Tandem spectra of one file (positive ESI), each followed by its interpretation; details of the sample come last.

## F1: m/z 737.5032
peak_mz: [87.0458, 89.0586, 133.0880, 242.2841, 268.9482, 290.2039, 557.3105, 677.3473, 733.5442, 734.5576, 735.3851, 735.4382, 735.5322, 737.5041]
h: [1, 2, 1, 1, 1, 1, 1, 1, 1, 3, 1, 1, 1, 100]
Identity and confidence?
Tentative composition C36H74NaO13+. Another ion of the same compound would help confirm this. RT 6.5 min.

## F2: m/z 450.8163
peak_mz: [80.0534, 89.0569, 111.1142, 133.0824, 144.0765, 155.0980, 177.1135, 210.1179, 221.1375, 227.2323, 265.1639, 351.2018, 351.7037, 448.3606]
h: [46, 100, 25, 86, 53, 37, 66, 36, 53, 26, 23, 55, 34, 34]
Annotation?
Formula: undetermined. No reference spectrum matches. RT 6.7 min.

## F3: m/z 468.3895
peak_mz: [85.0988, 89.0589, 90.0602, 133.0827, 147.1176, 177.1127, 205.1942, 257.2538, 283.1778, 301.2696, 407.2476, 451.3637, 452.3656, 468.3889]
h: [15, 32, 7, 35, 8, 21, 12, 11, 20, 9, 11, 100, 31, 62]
ann: [null, null, null, null, null, null, "C15H25+", null, null, null, null, "C24H51O7+ (NH3 lost)", null, "C24H54NO7+ (precursor)"]
Which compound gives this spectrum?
Ion C24H54NO7+, likely [M+NH4]+ of C24H50O7; structure open. A better scan would help confirm this. (p = 0.70). RT 6.6 min.
Candidates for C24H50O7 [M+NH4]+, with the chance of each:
- Hexaethylene glycol monododecyl ether, CCCCCCCCCCCCOCCOCCOCCOCCOCCOCCO (0.27)
- something else (0.73)

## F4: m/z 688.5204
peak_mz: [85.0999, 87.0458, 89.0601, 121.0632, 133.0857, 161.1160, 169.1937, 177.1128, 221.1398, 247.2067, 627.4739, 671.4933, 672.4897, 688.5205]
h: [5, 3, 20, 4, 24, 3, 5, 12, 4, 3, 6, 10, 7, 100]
ann: [null, null, "C4H9O2+", null, "C6H13O3+", "C8H17O3+", "C12H25+", null, "C13H19NO2+•", "C17H27O+", null, "C34H71O12+ (NH3 lost)", "C33H70NO12+ (CH4 lost)", "C34H74NO12+ (precursor)"]
Identity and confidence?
Tentative composition C34H74NO12+. Class: Organooxygen compounds. (p = 0.75). RT 6.5 min.

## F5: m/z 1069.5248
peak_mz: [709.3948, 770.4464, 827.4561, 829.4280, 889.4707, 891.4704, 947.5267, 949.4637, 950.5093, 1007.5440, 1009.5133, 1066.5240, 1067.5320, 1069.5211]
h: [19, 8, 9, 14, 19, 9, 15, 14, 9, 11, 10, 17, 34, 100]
ann: [null, "C40H66O14+•", null, null, null, null, "C49H80NaO16+ (C2H2O6 lost)", null, null, null, null, null, null, "C51H82NaO22+ (precursor)"]
Best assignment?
Tentative composition C51H82NaO22+. A better scan would help confirm this. (p = 0.80). RT 6.6 min.

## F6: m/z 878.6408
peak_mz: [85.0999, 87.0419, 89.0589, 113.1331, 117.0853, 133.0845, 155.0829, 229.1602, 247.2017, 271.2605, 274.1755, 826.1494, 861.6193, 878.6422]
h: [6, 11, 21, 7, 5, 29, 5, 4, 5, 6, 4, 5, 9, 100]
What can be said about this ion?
Tentative composition C43H92NO16+. A better scan would help confirm this. RT 6.7 min.

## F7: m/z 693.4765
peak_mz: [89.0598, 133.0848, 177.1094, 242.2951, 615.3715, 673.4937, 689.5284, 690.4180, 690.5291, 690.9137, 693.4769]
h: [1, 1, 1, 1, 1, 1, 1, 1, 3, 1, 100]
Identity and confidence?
Tentative composition C36H69O12+. A better scan would help confirm this. RT 6.5 min.

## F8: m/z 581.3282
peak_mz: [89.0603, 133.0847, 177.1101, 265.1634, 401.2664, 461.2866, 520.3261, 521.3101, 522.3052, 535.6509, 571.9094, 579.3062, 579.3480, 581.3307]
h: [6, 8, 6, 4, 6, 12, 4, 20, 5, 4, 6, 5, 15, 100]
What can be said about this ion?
Tentative composition C31H49O10+. A better scan would help confirm this. RT 6.7 min.

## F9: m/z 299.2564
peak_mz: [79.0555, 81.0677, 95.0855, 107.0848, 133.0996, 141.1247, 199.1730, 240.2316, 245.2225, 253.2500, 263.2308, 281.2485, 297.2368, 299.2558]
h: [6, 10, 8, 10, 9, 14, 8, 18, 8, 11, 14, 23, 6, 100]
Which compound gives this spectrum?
Tentative composition C18H35O3+. RT 6.6 min.

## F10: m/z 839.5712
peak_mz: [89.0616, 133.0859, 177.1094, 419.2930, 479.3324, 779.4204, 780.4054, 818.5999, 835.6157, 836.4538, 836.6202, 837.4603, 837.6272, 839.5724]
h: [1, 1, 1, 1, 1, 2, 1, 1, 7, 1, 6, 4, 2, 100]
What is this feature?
Tentative composition C41H84NaO15+. Another ion of the same compound would help confirm this. RT 6.8 min.

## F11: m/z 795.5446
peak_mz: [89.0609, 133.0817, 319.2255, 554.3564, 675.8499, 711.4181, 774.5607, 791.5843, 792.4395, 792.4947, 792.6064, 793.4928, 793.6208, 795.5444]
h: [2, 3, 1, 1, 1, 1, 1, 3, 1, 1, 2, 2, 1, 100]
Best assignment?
Tentative composition C39H80NaO14+. Another ion of the same compound would help confirm this. RT 6.8 min.

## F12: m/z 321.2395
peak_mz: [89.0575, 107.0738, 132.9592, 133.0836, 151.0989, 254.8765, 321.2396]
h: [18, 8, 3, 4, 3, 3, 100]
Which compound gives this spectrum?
Tentative composition C18H34NaO3+. Another ion of the same compound would help confirm this. RT 6.6 min.

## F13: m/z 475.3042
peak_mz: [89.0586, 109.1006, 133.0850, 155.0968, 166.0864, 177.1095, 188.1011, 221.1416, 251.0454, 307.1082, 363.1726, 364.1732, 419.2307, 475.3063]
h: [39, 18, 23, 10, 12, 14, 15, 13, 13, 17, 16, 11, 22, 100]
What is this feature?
By mass alone: 109.1006 C8H13+, 89.0586 C4H9O2+. Possible markers: 89.0586 (polyethylene glycol unit). Formula: undetermined. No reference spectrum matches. RT 6.7 min.

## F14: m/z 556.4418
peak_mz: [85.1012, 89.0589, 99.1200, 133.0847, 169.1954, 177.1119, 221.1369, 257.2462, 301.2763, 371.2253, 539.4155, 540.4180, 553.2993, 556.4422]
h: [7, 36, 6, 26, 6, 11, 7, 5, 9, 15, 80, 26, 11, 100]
ann: ["C6H13+", "C4H9O2+", null, "C6H13O3+", "C12H25+", null, "C10H21O5+", "C16H33O2+", "C21H35N+•", "C16H35O9+ (C12H27N lost)", "C28H59O9+ (NH3 lost)", null, null, "C28H62NO9+ (precursor)"]
Identity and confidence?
[M+NH4]+ of C28H58O9; a weak lead is Octaethylene glycol monododecyl ether, CCCCCCCCCCCCOCCOCCOCCOCCOCCOCCOCCOCCO or something close to it. (p = 0.61). RT 6.5 min.
Candidates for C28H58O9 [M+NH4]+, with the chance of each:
- Octaethylene glycol monododecyl ether, CCCCCCCCCCCCOCCOCCOCCOCCOCCOCCOCCOCCO (0.61)
- something else (0.39)

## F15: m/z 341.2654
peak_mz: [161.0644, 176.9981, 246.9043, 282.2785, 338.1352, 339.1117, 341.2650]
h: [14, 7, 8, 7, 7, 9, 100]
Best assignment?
The ion is C18H38NaO4+. Another ion of the same compound would help confirm this. RT 6.6 min.

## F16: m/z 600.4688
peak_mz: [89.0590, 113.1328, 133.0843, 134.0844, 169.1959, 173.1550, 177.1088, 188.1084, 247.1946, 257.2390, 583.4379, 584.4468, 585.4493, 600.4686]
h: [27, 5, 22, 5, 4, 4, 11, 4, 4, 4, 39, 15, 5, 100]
ann: ["C4H9O2+", "C8H17+", null, null, null, null, null, null, null, null, "C30H63O10+ (NH3 lost)", null, null, "C30H66NO10+ (precursor)"]
Which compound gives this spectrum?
[M+NH4]+ of C30H62O10; a weak lead is Polidocanol, CCCCCCCCCCCCOCCOCCOCCOCCOCCOCCOCCOCCOCCO or something close to it. A better scan would help confirm this. (p = 0.54). RT 6.5 min.
Candidates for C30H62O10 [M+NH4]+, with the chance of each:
- Polidocanol, CCCCCCCCCCCCOCCOCCOCCOCCOCCOCCOCCOCCOCCO (0.54)
- something else (0.46)

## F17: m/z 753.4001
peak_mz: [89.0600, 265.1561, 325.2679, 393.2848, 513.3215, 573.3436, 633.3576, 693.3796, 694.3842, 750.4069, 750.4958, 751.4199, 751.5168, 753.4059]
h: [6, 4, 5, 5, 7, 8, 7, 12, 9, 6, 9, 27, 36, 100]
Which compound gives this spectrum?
Losses from the precursor: C2H4O2 to 693.3796. By mass alone: 89.0600 C4H9O2+. Possible markers: 89.0600 (polyethylene glycol unit). Formula: undetermined. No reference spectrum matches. RT 6.7 min.

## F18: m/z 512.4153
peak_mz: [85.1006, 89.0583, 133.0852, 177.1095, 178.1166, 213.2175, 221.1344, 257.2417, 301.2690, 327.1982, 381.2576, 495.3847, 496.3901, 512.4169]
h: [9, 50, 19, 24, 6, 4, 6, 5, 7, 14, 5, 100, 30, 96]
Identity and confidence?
Tentative composition C26H58NO8+. A better scan would help confirm this. RT 6.6 min.

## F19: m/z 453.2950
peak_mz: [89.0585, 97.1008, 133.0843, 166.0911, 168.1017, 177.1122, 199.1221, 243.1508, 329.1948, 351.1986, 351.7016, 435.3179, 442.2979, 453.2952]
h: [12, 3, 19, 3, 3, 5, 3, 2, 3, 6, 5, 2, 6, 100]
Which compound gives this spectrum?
By mass alone: 97.1008 C7H13+, 89.0585 C4H9O2+. Possible markers: 89.0585 (polyethylene glycol unit). Formula: undetermined. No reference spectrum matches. RT 6.8 min.

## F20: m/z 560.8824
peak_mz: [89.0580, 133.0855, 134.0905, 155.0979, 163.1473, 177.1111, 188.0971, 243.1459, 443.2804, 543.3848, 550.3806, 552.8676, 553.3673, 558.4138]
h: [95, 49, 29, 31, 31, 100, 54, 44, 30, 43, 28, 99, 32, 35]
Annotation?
By mass alone: 163.1473 C12H19+. Formula: undetermined. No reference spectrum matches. RT 6.7 min.

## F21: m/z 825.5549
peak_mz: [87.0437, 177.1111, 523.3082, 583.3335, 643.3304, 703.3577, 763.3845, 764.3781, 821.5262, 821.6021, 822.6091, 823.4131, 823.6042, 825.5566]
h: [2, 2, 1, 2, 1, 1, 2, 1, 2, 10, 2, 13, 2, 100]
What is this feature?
Tentative composition C40H82NaO15+. Another ion of the same compound would help confirm this. RT 6.5 min.

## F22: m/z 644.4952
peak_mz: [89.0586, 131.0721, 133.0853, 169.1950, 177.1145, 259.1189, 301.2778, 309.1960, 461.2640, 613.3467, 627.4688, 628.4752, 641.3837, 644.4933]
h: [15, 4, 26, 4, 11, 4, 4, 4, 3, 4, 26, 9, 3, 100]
ann: ["C4H9O2+", null, "C6H13O3+", "C12H25+", null, null, null, null, null, null, "C32H67O11+ (NH3 lost)", null, null, "C32H70NO11+ (precursor)"]
What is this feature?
Tentative composition C32H70NO11+. (p = 0.75). RT 6.5 min.

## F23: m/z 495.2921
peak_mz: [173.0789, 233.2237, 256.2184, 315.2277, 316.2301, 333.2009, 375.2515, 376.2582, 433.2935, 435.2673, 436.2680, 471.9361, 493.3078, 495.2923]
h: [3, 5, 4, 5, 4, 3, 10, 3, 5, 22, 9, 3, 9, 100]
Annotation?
Tentative composition C25H44NaO8+. RT 6.7 min.

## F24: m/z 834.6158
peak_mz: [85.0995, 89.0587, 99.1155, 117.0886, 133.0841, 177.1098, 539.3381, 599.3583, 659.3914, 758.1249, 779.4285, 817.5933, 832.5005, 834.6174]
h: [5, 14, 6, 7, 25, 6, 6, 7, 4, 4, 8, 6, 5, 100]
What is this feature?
Tentative composition C41H88NO15+. A better scan would help confirm this. RT 6.8 min.

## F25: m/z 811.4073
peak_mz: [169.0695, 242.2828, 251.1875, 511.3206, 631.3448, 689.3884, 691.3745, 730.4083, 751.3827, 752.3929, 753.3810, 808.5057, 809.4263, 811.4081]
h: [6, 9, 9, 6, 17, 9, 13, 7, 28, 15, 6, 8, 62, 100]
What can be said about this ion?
Tentative composition C39H64NaO16+. A better scan would help confirm this. RT 6.6 min.

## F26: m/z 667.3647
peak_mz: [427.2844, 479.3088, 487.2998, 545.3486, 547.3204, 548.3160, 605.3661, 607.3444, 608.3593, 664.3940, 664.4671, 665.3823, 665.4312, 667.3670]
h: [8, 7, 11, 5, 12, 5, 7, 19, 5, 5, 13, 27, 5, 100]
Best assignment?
Losses from the precursor: C2H4O2 to 607.3444, C6H12O6 to 487.2998. Formula: undetermined. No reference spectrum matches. RT 6.6 min.

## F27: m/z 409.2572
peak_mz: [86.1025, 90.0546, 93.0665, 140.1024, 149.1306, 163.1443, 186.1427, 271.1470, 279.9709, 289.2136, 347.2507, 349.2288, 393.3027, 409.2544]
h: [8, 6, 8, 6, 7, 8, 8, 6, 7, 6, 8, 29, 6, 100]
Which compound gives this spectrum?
Tentative composition C21H38NaO6+. A better scan would help confirm this. RT 6.7 min.

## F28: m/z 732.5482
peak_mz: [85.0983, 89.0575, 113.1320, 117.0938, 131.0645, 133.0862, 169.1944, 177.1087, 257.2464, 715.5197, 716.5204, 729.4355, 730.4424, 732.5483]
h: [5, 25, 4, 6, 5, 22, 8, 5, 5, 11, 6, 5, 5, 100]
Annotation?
Ion C36H78NO13+, likely [M+NH4]+ of C36H74O13; structure open. RT 6.5 min.

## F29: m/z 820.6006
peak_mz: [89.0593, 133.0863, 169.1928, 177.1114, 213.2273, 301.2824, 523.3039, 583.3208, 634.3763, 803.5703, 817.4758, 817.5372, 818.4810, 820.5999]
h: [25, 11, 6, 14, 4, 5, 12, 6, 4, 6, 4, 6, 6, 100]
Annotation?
Tentative composition C40H86NO15+. RT 6.5 min.

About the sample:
Sample origin: Homo sapiens
Instrument: maXis
Study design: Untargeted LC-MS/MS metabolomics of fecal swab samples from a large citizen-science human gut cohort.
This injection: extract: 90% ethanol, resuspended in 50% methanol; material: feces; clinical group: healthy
Title: AmericanGut3K dataset
